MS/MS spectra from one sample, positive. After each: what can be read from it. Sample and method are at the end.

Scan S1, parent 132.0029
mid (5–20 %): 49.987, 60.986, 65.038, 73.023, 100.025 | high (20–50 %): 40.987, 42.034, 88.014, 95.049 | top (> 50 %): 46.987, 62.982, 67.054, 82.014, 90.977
Reads as salt cluster ion (C3H4NO2Na2+). A better scan would help confirm this. Retention time: 141 s.

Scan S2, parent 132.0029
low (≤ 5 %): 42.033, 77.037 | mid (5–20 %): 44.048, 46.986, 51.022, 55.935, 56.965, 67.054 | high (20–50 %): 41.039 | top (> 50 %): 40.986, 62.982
Reads as inorganic or metal-containing ion. Retention time: 141 s.

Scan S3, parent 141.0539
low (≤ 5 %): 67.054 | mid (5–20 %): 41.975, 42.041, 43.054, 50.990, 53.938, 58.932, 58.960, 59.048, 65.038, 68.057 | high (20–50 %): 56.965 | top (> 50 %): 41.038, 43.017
C7H9O3+; most likely C7H8O3 as [M+H]+. No structure assigned. Retention time: 143 s.
Peaks:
- m/z 67.054 C5H7+ (loss of C2H2O3)
- m/z 65.038 C5H5+ (loss of C2H4O3)
- m/z 59.048 C3H7O+ (loss of C4H2O2)
- m/z 43.054 C3H7+ (loss of C4H2O3)
- m/z 43.017 C2H3O+ (loss of C5H6O2)
- m/z 41.038 C3H5+ (loss of C4H4O3)

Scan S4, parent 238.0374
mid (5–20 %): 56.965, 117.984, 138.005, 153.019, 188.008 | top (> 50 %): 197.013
Reads as calcium adduct ion (CaC9H12NO4+). Retention time: 143 s.

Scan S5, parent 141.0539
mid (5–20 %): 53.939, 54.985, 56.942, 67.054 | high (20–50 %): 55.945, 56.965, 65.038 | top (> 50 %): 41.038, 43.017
C7H9O3+; most likely C7H8O3 as [M+H]+. No structure assigned. Retention time: 144 s.
Peaks:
- m/z 67.054 C5H7+ (loss of C2H2O3)
- m/z 65.038 C5H5+ (loss of C2H4O3)
- m/z 43.017 C2H3O+ (loss of C5H6O2)
- m/z 41.038 C3H5+ (loss of C4H4O3)

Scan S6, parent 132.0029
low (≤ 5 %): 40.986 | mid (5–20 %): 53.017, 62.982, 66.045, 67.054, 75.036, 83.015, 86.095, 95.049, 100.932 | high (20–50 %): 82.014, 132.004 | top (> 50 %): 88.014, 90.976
Reads as salt cluster ion (C3H4NO2Na2+). A better scan would help confirm this. Retention time: 144 s.

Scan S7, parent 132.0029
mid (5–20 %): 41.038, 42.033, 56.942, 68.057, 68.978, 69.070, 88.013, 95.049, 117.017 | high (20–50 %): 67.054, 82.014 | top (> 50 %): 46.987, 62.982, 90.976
Reads as salt cluster ion (C3H4NO2Na2+). A better scan would help confirm this. Retention time: 144 s.

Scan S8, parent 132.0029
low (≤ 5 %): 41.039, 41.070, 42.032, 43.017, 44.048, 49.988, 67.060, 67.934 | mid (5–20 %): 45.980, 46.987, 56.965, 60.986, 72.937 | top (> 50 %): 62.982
Reads as inorganic or metal-containing ion. Retention time: 144 s.

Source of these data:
Organism: Phaeobacter piscinae
MS platform: 6540 Q-TOF LC/MS
Genotype: wild type
Strain: S26
Genome: PRJNA266107
Time: 72 h
Dataset: Phaeobacter and mutant time series 17 and 72 hours
